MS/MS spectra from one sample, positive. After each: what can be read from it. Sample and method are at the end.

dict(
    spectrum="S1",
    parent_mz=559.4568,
    peaks=[(124.087, 13), (126.066, 8), (136.085, 2), (227.200, 100, "C14H27O2+"), (228.203, 11), (255.230, 8, "C16H31O2+"), (436.367, 2), (557.409, 2)]
)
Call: Ion formula C32H63O7+; adduct and structure open. This scan alone may not settle the call. It comes off at 9.2 min.

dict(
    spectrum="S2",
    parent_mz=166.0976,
    peaks=[(81.068, 2), (83.060, 5, "C4H7N2+ loss of C4H5NO"), (84.044, 3, "C4H6NO+ loss of C4H6N2"), (85.039, 3, "C3H5N2O+ loss of C5H7N"), (122.072, 1), (123.089, 2), (124.087, 52, "C6H10N3+ loss of C2H2O"), (125.080, 9), (126.089, 2), (148.087, 5, "C8H10N3+ loss of H2O"), (149.067, 2), (149.105, 2), (150.062, 2), (166.098, 100, "C8H12N3O+ precursor")]
)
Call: C8H12N3O+; most likely C8H11N3O as [M+H]+. No structure assigned. It comes off at 9.2 min.
Candidates for C8H11N3O [M+H]+, with the chance of each: 9% N-(2,5-dimethylpyrimidin-4-yl)acetamide, CC(=O)Nc1nc(C)ncc1C (in silico); 4% CC(=O)Nc1cnc(C)nc1C (in silico); 4% CC(=O)Nc1nc(C)cnc1C (in silico); 83% something else

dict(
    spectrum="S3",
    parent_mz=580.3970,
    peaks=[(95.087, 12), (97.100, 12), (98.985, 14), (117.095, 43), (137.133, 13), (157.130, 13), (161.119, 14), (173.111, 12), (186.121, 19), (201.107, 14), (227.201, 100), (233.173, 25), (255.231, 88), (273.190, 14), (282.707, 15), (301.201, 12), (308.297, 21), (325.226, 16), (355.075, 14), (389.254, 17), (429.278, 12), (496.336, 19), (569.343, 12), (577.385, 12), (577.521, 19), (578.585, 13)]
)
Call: Best ion formula, uncertain: C29H59NO8P+. It comes off at 9.1 min.

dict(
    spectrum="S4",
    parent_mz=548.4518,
    peaks=[(101.053, 6), (108.086, 9), (115.074, 8), (117.090, 47, "C6H13O2+"), (133.089, 5), (137.106, 12), (146.112, 18), (171.139, 36), (175.131, 38), (176.137, 11), (199.169, 67, "C12H23O2+"), (200.170, 13), (208.110, 5), (216.145, 7), (227.200, 100, "C14H27O2+"), (228.203, 11), (233.176, 19, "C15H23NO+•"), (234.178, 8), (235.216, 6), (255.232, 58, "C16H31O2+"), (256.233, 7), (296.254, 7), (311.275, 5), (311.297, 13), (312.295, 11), (367.269, 6, "C18H39O7+ loss of C12H23N"), (430.373, 6), (463.405, 7), (485.123, 6), (493.045, 5), (510.503, 7), (533.455, 7), (545.335, 11), (545.370, 9), (546.409, 9), (548.450, 38, "C30H62NO7+ precursor")]
)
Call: Best ion formula, uncertain: C30H62NO7+. This scan alone may not settle the call. It comes off at 8.8 min.

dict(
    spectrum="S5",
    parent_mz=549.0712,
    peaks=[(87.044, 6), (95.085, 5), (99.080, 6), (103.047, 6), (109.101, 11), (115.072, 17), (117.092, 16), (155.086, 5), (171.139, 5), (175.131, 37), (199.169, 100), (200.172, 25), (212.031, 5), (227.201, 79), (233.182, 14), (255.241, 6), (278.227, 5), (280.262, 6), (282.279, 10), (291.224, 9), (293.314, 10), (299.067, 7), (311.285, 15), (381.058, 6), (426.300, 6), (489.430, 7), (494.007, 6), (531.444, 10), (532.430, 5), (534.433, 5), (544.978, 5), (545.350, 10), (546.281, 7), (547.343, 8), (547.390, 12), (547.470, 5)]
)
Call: Small ions: 155.086 C12H11+, 117.092 C6H13O2+, 109.101 C8H13+, 87.044 C4H7O2+. It comes off at 8.8 min.

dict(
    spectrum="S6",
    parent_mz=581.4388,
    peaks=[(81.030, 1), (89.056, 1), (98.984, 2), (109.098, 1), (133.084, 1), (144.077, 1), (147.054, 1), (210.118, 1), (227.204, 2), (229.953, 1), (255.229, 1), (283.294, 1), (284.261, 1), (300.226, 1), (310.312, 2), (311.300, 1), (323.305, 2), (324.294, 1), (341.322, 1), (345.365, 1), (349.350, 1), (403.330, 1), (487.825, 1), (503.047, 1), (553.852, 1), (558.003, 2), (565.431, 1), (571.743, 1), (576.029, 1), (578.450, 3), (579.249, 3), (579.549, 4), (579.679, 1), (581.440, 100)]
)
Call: Best ion formula, uncertain: C32H62NaO7+. This scan alone may not settle the call. It comes off at 9.2 min.

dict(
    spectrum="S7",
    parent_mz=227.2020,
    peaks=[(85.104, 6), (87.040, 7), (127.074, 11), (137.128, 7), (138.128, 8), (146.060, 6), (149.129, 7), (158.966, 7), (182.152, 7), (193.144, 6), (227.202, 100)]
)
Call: Best ion formula, uncertain: C14H27O2+. This scan alone may not settle the call. It comes off at 9.0 min.

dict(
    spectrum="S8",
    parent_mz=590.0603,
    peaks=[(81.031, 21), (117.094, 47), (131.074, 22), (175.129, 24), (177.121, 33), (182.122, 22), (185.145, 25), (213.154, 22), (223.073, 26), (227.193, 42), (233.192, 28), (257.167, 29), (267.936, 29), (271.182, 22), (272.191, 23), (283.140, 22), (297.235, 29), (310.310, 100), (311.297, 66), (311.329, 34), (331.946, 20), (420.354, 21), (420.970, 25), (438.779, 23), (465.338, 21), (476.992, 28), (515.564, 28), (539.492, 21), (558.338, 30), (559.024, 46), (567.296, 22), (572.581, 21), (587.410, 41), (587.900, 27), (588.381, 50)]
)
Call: Reads as inorganic or metal-containing ion. This scan alone may not settle the call. It comes off at 9.0 min.

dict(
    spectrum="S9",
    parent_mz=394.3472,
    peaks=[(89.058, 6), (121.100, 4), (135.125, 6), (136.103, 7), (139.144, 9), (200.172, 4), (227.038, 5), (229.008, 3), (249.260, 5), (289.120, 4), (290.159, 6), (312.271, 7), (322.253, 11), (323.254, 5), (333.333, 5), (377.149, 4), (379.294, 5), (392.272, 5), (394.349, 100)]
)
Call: Ion formula C28H44N+; adduct and structure open. This scan alone may not settle the call. It comes off at 9.1 min.

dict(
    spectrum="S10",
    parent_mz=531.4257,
    peaks=[(117.092, 4), (137.097, 3), (139.150, 2), (148.092, 3), (152.150, 3), (171.138, 80, "C10H19O2+"), (172.142, 15), (173.144, 3), (175.131, 6), (189.168, 3), (194.994, 2), (199.168, 94, "C12H23O2+"), (200.138, 3), (200.172, 9), (210.990, 4), (213.017, 5), (213.998, 2), (227.200, 94, "C14H27O2+"), (228.202, 7), (254.038, 3), (255.231, 100, "C16H31O2+"), (256.233, 32), (257.230, 3), (267.044, 2), (284.268, 4), (285.308, 3), (349.259, 2), (389.089, 4), (397.330, 2), (449.287, 2), (460.285, 2), (528.400, 3), (528.438, 7), (529.365, 4), (529.438, 5), (529.547, 2)]
)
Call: Best ion formula, uncertain: C30H59O7+. It comes off at 8.8 min.
Candidates for C30H58O7 [M+H]+, with the chance of each: 48% CCCCCCCCCCCC(=O)OCCOCCOCCOCCOC(=O)CCCCCCCCC; 52% something else

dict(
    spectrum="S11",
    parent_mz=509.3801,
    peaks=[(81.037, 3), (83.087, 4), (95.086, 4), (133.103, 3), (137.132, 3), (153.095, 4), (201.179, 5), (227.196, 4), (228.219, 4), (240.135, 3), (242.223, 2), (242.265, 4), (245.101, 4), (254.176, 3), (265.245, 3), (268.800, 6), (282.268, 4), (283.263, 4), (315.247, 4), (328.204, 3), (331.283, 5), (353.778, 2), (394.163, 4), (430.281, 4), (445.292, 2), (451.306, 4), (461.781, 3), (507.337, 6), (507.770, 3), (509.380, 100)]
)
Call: Best ion formula, uncertain: C30H53O6+. This scan alone may not settle the call. It comes off at 8.9 min.

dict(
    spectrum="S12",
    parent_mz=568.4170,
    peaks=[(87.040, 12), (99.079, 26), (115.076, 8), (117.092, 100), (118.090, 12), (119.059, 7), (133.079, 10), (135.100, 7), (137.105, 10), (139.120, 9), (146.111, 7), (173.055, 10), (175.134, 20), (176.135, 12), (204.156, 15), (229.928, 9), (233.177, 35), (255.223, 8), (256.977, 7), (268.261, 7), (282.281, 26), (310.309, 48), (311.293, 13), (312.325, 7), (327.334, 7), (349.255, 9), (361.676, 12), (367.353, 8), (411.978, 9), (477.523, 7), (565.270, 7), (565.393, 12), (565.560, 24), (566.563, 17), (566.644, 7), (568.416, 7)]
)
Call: Best ion formula, uncertain: C32H58NO7+. This scan alone may not settle the call. It comes off at 9.0 min.

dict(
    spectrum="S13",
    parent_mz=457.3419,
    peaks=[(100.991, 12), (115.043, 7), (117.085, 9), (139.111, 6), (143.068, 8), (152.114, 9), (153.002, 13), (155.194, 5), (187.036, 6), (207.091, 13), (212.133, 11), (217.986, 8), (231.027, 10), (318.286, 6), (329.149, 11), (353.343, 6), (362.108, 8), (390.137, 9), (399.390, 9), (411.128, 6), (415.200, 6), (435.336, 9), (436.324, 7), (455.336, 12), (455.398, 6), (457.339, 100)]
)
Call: Best ion formula, uncertain: C28H45N2O3+. This scan alone may not settle the call. It comes off at 8.9 min.

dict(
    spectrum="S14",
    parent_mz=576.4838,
    peaks=[(199.166, 4), (227.200, 100, "C14H27O2+"), (228.202, 13), (255.236, 2), (271.224, 2), (559.458, 3), (574.368, 2), (576.483, 18, "C32H66NO7+ precursor")]
)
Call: Best ion formula, uncertain: C32H66NO7+. Another ion of the same compound would help confirm this. It comes off at 9.2 min.

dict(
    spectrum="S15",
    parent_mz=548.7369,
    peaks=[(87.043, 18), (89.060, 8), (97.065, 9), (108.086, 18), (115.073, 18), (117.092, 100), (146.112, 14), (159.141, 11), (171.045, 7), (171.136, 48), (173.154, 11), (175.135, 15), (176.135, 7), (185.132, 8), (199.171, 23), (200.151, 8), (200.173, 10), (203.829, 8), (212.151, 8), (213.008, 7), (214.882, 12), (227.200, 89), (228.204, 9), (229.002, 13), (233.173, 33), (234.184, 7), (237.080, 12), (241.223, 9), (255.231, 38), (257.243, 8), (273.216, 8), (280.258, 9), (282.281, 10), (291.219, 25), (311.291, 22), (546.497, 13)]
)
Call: Small ions: 173.154 C10H21O2+, 117.092 C6H13O2+, 97.065 C6H9O+, 89.060 C4H9O2+, 87.043 C4H7O2+. It comes off at 8.8 min.

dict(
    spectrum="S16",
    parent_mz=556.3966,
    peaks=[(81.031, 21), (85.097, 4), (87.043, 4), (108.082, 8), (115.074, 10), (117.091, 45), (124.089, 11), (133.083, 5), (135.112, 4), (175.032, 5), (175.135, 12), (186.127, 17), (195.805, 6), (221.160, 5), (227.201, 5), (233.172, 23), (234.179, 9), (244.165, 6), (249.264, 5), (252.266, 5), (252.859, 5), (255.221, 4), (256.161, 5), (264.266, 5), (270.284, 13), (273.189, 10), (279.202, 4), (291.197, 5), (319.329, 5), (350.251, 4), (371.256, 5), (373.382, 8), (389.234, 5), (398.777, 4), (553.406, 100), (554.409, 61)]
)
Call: Best ion formula, uncertain: C34H54NO5+. This scan alone may not settle the call. Much of the strong signal is not assigned to this ion. It comes off at 8.9 min.

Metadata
Sample origin: Homo sapiens
Acquired on: maXis
Study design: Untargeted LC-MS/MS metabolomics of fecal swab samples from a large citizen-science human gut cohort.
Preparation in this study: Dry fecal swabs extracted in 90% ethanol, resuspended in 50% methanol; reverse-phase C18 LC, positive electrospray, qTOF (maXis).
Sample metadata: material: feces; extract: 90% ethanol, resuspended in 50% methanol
Data set: AmericanGut3K dataset
Tags: Fecal
